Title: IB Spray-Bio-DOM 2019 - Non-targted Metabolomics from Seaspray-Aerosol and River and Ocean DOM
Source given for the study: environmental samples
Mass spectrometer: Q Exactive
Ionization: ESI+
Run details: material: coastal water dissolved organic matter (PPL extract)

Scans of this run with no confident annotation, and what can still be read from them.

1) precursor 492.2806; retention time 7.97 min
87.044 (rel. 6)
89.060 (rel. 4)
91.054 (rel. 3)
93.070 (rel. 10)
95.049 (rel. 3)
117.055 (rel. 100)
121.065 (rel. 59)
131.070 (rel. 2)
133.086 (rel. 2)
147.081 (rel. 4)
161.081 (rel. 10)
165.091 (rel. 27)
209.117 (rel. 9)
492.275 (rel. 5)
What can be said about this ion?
Fragments: 165.091 C10H13O2+, 121.065 C8H9O+, 117.055 C5H9O3+. Tentatively COC(=O)COCCOCCOCCOCCOCCOCCOCCOc1ccccc1 (C23H38O10, [M+NH4]+). Class: Phenol ethers.
Candidates for C23H38O10 [M+NH4]+, with the chance of each: COC(=O)COCCOCCOCCOCCOCCOCCOCCOc1ccccc1, p=0.64; O=C(O)CCOCCOCCOCCOCCOCCOCCOCCOc1ccccc1, p=0.04; other, p=0.32

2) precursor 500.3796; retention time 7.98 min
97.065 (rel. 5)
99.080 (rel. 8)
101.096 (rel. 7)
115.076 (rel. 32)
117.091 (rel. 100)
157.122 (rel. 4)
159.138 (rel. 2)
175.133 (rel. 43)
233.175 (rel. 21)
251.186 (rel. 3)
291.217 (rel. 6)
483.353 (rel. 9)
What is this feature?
Likely PPG (8), CC(O)COC(C)COC(C)COC(C)COC(C)COC(C)COC(C)COC(C)CO (C24H50O9, [M+NH4]+). Class: Organooxygen compounds.
Candidates for C24H50O9 [M+NH4]+, with the chance of each: PPG (8), CC(O)COC(C)COC(C)COC(C)COC(C)COC(C)COC(C)COC(C)CO, p=0.77; OCCCOCCCOCCCOCCCOCCCOCCCOCCCOCCCO, p=0.05; CC(O)COC(C)COC(C)COC(C)COCC(C)OCC(C)OCC(C)OCC(C)O, p=0.04; other, p=0.14

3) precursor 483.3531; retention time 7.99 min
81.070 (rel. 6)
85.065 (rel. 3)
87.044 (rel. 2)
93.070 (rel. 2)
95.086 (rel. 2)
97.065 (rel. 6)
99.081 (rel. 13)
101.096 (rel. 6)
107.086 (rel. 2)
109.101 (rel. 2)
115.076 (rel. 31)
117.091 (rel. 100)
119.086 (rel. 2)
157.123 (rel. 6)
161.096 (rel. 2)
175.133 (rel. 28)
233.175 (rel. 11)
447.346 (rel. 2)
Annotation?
Main product ions: 117.091 C6H13O2+, 115.076 C6H11O2+. Likely PPG (8), CC(O)COC(C)COC(C)COC(C)COC(C)COC(C)COC(C)COC(C)CO or a close isomer (C24H50O9, [M+H]+). Class: Organooxygen compounds.
Candidates for C24H50O9 [M+H]+, with the chance of each: PPG (8), CC(O)COC(C)COC(C)COC(C)COC(C)COC(C)COC(C)COC(C)CO, p=0.32; CC(O)COC(C)COC(C)COC(C)COCC(C)OCC(C)OCC(C)OCC(C)O, p=0.06; other, p=0.62

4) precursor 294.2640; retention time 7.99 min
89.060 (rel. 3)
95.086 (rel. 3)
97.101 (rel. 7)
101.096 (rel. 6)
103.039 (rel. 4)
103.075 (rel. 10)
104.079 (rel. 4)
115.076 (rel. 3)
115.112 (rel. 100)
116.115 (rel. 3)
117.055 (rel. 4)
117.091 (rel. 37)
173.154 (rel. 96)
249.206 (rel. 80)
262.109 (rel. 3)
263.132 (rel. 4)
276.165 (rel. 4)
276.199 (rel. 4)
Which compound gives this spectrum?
Fragments: 249.206 C13H29O4+, 117.091 C6H13O2+, 115.112 C7H15O+, 103.075 C5H11O2+. Likely formula C15H32O4 ([M+NH4]+, ion C15H36NO4+). Class: Organooxygen compounds.

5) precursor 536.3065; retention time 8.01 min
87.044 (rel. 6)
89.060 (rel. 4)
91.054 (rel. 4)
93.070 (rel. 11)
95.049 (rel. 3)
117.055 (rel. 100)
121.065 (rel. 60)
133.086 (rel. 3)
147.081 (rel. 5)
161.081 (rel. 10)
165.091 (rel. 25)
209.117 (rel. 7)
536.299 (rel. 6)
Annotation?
Fragments: 209.117 C12H17O3+, 165.091 C10H13O2+, 161.081 C7H13O4+, 121.065 C8H9O+, 117.055 C5H9O3+, 93.070 C7H9+. Tentatively COC(=O)COCCOCCOCCOCCOCCOCCOCCOCCOc1ccccc1 (C25H42O11, [M+NH4]+). Class: Phenol ethers.
Candidates for C25H42O11 [M+NH4]+, with the chance of each: COC(=O)COCCOCCOCCOCCOCCOCCOCCOCCOc1ccccc1, p=0.57; O=C(O)CCOCCOCCOCCOCCOCCOCCOCCOCCOc1ccccc1, p=0.08; other, p=0.35

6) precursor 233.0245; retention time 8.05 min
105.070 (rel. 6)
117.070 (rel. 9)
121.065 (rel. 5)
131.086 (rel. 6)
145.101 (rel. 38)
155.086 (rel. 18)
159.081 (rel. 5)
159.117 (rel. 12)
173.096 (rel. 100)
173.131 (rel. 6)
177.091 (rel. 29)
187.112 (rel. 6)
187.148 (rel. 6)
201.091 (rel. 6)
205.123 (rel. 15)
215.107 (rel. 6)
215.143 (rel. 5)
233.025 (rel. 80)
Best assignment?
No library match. No formula scored well.

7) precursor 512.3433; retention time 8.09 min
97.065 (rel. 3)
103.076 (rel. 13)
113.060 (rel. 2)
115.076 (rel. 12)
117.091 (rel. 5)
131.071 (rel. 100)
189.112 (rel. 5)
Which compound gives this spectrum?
Fragments: 131.071 C6H11O3+, 115.076 C6H11O2+, 103.076 C5H11O2+. Best ion formula, uncertain: C24H50NO10+.

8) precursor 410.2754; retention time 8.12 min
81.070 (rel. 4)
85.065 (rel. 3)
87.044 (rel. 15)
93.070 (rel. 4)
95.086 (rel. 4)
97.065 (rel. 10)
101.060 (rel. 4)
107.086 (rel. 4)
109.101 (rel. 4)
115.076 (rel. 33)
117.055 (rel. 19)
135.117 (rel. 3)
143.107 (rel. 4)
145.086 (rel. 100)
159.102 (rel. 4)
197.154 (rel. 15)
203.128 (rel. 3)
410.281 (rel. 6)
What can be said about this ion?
Best ion formula, uncertain: C19H40NO8+. Possibly formed in the source.
